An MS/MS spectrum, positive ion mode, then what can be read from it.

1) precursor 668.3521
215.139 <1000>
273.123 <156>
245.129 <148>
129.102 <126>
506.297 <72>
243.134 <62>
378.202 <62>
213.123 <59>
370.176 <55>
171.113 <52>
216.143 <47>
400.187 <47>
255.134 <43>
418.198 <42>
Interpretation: By mass alone: 171.113 C8H15N2O2+. Formula: undetermined. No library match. RT 2.1 min.

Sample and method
Species: Roseateles sp. YR242
Mass spectrometer: Q Exactive
Extract: methanol-water (1:1)
Method: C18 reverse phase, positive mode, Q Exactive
Strain: Roseateles sp. YR242
Medium: R2A
Material: culture supernatant
Title: Populus trees 153 microbial isolates
